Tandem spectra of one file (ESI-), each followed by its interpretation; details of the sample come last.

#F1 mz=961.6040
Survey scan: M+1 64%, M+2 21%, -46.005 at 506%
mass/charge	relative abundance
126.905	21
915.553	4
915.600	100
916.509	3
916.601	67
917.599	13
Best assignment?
Best ion formula, uncertain: C50H90O15P-. Eluted at 659 s.

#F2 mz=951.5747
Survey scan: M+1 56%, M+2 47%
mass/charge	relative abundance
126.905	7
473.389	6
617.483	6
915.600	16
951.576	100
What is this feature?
Best ion formula, uncertain: C56H84ClO10-. Another ion of the same compound would help confirm this. Eluted at 659 s.

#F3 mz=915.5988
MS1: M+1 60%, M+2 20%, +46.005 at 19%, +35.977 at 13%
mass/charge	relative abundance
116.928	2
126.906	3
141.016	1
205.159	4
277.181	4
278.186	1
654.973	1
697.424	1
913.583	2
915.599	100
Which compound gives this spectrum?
Best ion formula, uncertain: C56H83O10-. Eluted at 662 s.

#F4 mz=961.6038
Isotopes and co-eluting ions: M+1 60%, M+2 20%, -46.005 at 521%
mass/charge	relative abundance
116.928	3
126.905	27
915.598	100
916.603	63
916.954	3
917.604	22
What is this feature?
Best ion formula, uncertain: C50H90O15P-. (p = 0.59). Eluted at 662 s.
Peak formulas, by exact mass: 915.598 = C49H88O13P- (CH2O2 lost) | 916.603 = C49H89O13P-•

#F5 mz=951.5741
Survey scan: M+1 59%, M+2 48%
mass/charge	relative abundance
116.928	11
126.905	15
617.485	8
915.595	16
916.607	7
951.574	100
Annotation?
Best ion formula, uncertain: C56H84ClO10-. Another ion of the same compound would help confirm this. Eluted at 662 s.

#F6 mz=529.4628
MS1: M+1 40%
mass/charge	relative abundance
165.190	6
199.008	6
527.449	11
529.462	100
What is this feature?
Best ion formula, uncertain: C35H61O3-. Eluted at 662 s.

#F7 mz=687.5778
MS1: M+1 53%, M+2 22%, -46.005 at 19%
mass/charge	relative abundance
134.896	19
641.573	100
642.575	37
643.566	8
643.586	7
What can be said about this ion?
Likely inorganic or metal-containing ion. (p = 0.80). Eluted at 662 s.

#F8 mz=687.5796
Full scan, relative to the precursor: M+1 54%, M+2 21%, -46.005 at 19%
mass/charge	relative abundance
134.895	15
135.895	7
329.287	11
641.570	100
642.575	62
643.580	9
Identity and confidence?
Likely inorganic or metal-containing ion. (p = 0.80). Eluted at 664 s.

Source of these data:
Organism or sample type: Asparagopsis taxiformis
Acquired on: Bruker timsTOF
Sampling year: 2022
Material: gametophyte thalli
Time: Winter
Sample: fractiontype: I'; temp: 21; site: Shikmona
Dataset: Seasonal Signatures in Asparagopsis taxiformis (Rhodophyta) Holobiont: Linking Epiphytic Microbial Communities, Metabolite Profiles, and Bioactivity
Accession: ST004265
